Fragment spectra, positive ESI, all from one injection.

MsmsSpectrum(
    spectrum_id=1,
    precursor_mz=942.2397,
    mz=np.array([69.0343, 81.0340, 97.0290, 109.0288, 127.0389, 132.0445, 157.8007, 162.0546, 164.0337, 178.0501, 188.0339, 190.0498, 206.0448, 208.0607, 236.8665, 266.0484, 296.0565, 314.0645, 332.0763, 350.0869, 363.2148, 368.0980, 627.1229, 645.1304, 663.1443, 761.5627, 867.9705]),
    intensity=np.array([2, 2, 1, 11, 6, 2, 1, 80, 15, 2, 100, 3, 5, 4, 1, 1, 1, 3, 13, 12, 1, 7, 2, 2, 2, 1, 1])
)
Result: By mass alone: 127.0389 C6H7O3+, 109.0288 C6H5O2+. Energy setting: 27.5.

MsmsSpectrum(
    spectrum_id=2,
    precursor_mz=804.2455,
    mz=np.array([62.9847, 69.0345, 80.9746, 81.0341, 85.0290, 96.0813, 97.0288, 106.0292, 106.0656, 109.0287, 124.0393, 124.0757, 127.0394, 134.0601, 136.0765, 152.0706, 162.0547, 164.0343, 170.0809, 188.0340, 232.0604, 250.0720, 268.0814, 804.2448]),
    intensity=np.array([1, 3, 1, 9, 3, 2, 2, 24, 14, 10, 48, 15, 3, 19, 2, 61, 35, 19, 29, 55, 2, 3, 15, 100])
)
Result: By mass alone: 152.0706 C8H10NO2+, 127.0394 C6H7O3+, 124.0757 C7H10NO+, 124.0393 C6H6NO2+, 109.0287 C6H5O2+, 106.0656 C7H8N+, 85.0290 C4H5O2+, 81.0341 C5H5O+. Energy setting: 27.5.

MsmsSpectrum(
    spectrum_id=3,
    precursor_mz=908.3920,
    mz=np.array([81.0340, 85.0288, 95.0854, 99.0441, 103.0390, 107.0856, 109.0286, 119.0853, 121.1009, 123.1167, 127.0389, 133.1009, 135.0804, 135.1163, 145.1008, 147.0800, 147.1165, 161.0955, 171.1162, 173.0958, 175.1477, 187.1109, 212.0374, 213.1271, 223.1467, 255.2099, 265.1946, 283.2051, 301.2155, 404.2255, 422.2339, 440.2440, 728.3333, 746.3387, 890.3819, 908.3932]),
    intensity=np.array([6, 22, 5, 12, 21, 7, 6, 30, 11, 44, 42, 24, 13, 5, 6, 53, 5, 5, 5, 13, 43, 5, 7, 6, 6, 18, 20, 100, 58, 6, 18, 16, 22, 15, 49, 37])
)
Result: Losses from the precursor: H2O to 890.3819, C6H10O5 to 746.3387. By mass alone: 147.1165 C11H15+, 145.1008 C11H13+, 135.1163 C10H15+, 135.0804 C9H11O+, 133.1009 C10H13+, 127.0389 C6H7O3+, 123.1167 C9H15+, 121.1009 C9H13+, 119.0853 C9H11+, 109.0286 C6H5O2+, 107.0856 C8H11+, 103.0390 C4H7O3+, 99.0441 C5H7O2+, 85.0288 C4H5O2+, 81.0340 C5H5O+. Energy setting: 27.5.

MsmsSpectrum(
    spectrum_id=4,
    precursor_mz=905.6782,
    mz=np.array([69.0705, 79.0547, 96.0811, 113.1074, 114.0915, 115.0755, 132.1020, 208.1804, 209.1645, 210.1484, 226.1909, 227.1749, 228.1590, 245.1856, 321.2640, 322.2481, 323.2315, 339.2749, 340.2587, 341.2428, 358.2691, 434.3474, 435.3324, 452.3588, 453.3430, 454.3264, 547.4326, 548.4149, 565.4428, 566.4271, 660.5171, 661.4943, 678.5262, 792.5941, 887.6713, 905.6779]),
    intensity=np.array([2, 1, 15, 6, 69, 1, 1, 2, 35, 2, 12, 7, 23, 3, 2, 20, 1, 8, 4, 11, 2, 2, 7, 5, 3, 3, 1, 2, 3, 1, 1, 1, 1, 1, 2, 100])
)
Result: By mass alone: 114.0915 C6H12NO+, 113.1074 C6H13N2+, 96.0811 C6H10N+. Energy setting: 27.5.

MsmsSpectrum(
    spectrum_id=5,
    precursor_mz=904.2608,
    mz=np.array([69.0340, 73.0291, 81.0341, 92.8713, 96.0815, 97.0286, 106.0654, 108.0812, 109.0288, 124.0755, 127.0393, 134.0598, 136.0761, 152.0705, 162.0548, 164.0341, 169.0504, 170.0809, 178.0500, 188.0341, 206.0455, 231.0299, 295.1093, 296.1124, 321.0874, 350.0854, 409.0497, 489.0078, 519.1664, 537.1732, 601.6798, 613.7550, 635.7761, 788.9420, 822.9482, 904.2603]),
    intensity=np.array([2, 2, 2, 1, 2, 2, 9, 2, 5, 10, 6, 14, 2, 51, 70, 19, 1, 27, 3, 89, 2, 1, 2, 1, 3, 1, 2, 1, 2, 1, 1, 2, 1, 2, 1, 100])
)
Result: By mass alone: 152.0705 C8H10NO2+, 127.0393 C6H7O3+, 109.0288 C6H5O2+, 106.0654 C7H8N+. Energy setting: 27.5.

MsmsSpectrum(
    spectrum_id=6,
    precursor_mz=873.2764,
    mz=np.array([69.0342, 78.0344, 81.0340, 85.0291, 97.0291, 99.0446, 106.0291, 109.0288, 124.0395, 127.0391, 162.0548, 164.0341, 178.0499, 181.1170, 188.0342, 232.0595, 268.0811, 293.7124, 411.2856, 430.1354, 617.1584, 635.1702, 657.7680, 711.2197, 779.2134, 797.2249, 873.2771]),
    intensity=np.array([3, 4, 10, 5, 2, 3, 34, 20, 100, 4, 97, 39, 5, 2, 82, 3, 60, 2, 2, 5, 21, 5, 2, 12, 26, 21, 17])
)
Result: By mass alone: 124.0395 C6H6NO2+, 109.0288 C6H5O2+, 85.0291 C4H5O2+, 81.0340 C5H5O+. Energy setting: 27.5.

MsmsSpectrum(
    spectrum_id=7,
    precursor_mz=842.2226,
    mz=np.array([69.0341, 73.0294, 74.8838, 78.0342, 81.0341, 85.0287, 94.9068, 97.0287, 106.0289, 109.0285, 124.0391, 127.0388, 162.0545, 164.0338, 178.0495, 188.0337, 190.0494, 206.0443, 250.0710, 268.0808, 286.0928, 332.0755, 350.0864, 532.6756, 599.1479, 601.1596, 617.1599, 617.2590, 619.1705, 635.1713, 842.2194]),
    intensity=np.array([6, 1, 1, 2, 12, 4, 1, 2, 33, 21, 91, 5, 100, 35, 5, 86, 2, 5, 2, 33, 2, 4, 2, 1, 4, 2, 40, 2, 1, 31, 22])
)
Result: By mass alone: 109.0285 C6H5O2+, 81.0341 C5H5O+, 69.0341 C4H5O+. Energy setting: 27.5.

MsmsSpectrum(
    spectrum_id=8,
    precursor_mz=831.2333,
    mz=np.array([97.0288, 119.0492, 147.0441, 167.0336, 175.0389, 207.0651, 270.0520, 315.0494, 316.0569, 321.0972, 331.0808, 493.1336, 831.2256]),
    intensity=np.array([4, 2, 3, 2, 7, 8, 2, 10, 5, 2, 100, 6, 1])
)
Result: Ion C39H43O20+, likely [M]+ of C39H43O20; structure open. Likely class: Flavonoids. Energy setting: 27.5.
Peaks:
- 831.2256: C39H43O20+ (precursor)
- 493.1336: C23H25O12+
- 331.0808: C17H15O7+
- 315.0494: C16H11O7+
- 207.0651: C11H11O4+
- 175.0389: C10H7O3+
- 97.0288: C5H5O2+

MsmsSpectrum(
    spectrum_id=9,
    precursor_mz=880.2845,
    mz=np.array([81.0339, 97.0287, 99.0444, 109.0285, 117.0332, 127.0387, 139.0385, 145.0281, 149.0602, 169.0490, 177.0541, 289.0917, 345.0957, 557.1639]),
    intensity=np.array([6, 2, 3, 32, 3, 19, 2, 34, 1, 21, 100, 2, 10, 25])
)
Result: Tentatively COc1cc(C=CC(=O)OCC2OC(COC(C)=O)(OC3OC(COC(C)=O)C(O)C(OC(C)=O)C3OC(C)=O)C(OC(=O)C=Cc3ccc(O)c(OC)c3)C2O)ccc1O or a related isomer (C40H46O21, [M+NH4]+). Likely class: Carboxylic acids and derivatives. Energy setting: 27.5.
Peaks:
- 557.1639: C28H29O12+
- 345.0957: C18H17O7+
- 177.0541: C10H9O3+
- 169.0490: C8H9O4+
- 145.0281: C9H5O2+
- 127.0387: C6H7O3+
- 109.0285: C6H5O2+
- 81.0339: C5H5O+
Ranked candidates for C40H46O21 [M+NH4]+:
- COc1cc(C=CC(=O)OCC2OC(COC(C)=O)(OC3OC(COC(C)=O)C(OC(C)=O)C(O)C3OC(C)=O)C(OC(=O)C=Cc3ccc(O)c(OC)c3)C2O)ccc1O 0.30
- COc1cc(C=CC(=O)OCC2OC(COC(C)=O)(OC3OC(COC(C)=O)C(O)C(OC(C)=O)C3OC(C)=O)C(OC(=O)C=Cc3ccc(O)c(OC)c3)C2O)ccc1O 0.19
- COc1cc(C=CC(=O)OCC2OC(COC(C)=O)(OC3OC(COC(C)=O)C(OC(C)=O)C(OC(C)=O)C3O)C(OC(=O)C=Cc3ccc(O)c(OC)c3)C2O)ccc1O 0.09
- not listed 0.42

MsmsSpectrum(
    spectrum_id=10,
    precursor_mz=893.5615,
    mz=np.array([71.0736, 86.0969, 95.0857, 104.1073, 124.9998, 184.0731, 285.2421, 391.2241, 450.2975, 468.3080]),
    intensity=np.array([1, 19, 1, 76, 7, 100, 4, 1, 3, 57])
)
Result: By mass alone: 104.1073 C5H14NO+, 86.0969 C5H12N+. Possible markers: 104.1073 (choline). Energy setting: 27.5.

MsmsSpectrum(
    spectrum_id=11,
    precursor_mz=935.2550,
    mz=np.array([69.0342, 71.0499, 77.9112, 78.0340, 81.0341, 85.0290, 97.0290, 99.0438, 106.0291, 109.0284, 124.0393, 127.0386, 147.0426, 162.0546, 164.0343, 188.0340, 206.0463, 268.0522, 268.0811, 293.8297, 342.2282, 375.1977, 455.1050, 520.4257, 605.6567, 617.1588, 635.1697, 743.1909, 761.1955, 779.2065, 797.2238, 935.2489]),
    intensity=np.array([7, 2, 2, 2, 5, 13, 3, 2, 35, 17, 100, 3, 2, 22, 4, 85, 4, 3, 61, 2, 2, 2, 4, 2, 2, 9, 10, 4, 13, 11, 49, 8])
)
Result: By mass alone: 124.0393 C6H6NO2+, 109.0284 C6H5O2+, 85.0290 C4H5O2+, 69.0342 C4H5O+. Energy setting: 27.5.

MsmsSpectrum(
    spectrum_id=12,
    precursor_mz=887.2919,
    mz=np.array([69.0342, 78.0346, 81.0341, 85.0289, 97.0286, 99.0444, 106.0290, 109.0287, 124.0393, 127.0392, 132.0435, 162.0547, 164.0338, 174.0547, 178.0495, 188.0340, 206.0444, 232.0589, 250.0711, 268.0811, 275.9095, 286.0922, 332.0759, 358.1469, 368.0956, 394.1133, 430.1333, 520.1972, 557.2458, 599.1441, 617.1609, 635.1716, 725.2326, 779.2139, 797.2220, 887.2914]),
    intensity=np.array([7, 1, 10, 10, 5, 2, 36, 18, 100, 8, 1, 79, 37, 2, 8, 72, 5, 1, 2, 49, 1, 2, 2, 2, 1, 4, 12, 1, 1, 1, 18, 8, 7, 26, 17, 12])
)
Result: By mass alone: 127.0392 C6H7O3+, 124.0393 C6H6NO2+, 109.0287 C6H5O2+, 97.0286 C5H5O2+, 85.0289 C4H5O2+, 81.0341 C5H5O+, 69.0342 C4H5O+. Energy setting: 27.5.

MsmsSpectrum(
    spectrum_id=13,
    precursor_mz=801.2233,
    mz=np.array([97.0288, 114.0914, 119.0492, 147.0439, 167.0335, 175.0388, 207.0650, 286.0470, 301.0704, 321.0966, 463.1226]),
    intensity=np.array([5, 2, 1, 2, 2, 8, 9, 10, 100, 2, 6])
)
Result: Ion C38H41O19+, likely [M+H]+ of C38H40O19; structure open. Likely class: Flavonoids. Energy setting: 27.5.
Peaks:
- 463.1226: C22H23O11+
- 301.0704: C16H13O6+
- 207.0650: C11H11O4+
- 175.0388: C10H7O3+
- 97.0288: C5H5O2+

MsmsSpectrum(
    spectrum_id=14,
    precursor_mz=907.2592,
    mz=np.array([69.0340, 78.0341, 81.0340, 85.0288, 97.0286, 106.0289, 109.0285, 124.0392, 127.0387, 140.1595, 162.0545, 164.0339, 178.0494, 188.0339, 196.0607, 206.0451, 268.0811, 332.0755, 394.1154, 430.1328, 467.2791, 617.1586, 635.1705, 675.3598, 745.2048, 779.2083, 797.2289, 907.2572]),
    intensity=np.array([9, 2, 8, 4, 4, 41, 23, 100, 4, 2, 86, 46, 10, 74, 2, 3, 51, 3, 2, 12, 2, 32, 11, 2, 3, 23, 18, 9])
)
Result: By mass alone: 124.0392 C6H6NO2+, 109.0285 C6H5O2+, 81.0340 C5H5O+, 69.0340 C4H5O+. Energy setting: 27.5.

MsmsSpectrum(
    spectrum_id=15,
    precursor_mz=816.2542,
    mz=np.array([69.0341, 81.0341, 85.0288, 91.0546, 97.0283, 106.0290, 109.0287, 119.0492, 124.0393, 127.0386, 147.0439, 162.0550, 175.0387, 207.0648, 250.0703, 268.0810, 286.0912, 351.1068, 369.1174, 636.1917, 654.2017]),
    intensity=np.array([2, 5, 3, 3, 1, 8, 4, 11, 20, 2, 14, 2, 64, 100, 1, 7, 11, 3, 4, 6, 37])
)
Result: Ion formula probably C35H46NO21+. Energy setting: 27.5.
Peaks:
- 654.2017: C29H36NO16+
- 636.1917: C29H34NO15+
- 286.0912: C12H16NO7+
- 268.0810: C12H14NO6+
- 207.0648: C11H11O4+
- 175.0387: C10H7O3+
- 147.0439: C9H7O2+
- 119.0492: C8H7O+
- 109.0287: C6H5O2+
- 81.0341: C5H5O+

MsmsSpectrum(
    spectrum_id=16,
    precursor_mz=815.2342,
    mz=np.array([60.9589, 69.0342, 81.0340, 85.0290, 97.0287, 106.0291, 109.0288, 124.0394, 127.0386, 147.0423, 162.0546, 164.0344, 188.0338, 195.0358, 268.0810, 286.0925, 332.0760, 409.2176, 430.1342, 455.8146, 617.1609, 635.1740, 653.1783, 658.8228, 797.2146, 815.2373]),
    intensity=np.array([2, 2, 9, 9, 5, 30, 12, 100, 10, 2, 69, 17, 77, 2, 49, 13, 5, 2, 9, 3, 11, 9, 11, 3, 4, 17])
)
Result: By mass alone: 124.0394 C6H6NO2+, 109.0288 C6H5O2+, 85.0290 C4H5O2+, 81.0340 C5H5O+. Energy setting: 27.5.

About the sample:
Species named by the depositors: Oryza sativa
MS platform: Q Exactive
Project: Reference metabolome of Oryza sativa, several tissues, redundant spectra removed
